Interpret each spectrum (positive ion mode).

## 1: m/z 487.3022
x=98.098 y=2
x=116.108 y=1
x=156.140 y=12
x=174.151 y=79
x=192.162 y=2
x=195.038 y=2
x=263.049 y=1
x=319.113 y=21 [C17H20O4P+]
x=354.340 y=16
x=375.178 y=100 [C21H28O4P+]
x=431.273 y=13 [C26H40O3P+ loss of C3H4O]
Call: Ion C29H44O4P+, likely [M+H]+ of C29H43O4P; structure open. A better scan would help confirm this. It comes off at 54.9 min.
Ranked candidates for C29H43O4P [M+H]+: CC(C)(C)c1cc2c(c(C(C)(C)C)c1)OP(=O)(O)Oc1c(cc(C(C)(C)C)cc1C(C)(C)C)C2: 43%; CC(C)(C)c1ccc2c(C(C)(C)C)c1Cc1c(C(C)(C)C)ccc(c1C(C)(C)C)OP(=O)(O)O2: 3%; COP1(=O)Oc2c(cc(C(C)(C)C)cc2C(C)(C)C)-c2cc(C(C)(C)C)cc(C(C)(C)C)c2O1: 3%; CC(C)(C)c1cc2c(c(C(C)(C)C)c1)Cc1c(cc(C(C)(C)C)cc1C(C)(C)C)OP(=O)(O)O2: 3%; none of these: 48%

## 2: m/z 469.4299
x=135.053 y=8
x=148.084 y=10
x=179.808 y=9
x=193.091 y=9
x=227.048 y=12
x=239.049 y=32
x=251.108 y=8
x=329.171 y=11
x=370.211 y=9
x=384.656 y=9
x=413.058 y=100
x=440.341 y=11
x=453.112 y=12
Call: Ion formula probably C29H57O4+. This ion alone may not settle the call. It comes off at 55.3 min.

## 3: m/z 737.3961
x=171.153 y=2
x=184.088 y=5 [C11H10N3+]
x=194.905 y=7
x=376.390 y=2
x=387.231 y=2
x=397.325 y=2
x=398.178 y=2
x=427.199 y=2
x=437.363 y=3
x=451.466 y=2
x=481.700 y=2
x=522.577 y=2
x=531.321 y=5
x=541.572 y=3
x=543.685 y=2
x=573.393 y=3
x=579.106 y=2
x=591.609 y=2
x=621.276 y=4 [C36H37N4O6+]
x=624.386 y=4
x=639.518 y=2
x=645.904 y=3
x=649.397 y=3
x=651.443 y=4
x=661.641 y=2
x=665.648 y=7
x=677.558 y=11
x=679.103 y=2
x=679.844 y=6
x=681.339 y=100 [C39H45N4O7+ loss of C4H8]
x=682.314 y=5
x=693.443 y=3
x=705.376 y=5 [C42H49N4O6+ loss of CH4O]
x=717.540 y=2
x=719.704 y=22
x=720.638 y=5
Call: Ion formula probably C43H53N4O7+. It comes off at 55.7 min.

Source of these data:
Sample origin: Mus musculus
MS platform: LTQ Orbitrap Velos
Preparation in this study: Lipid extraction from about 2x10^5 dendritic cells; LC-MS in positive ion mode on an LTQ Orbitrap Velos.
Run details: material: dendritic cells; treatment: untreated; time: 0 h; method: lipidomics, positive mode, LTQ Orbitrap Velos
Data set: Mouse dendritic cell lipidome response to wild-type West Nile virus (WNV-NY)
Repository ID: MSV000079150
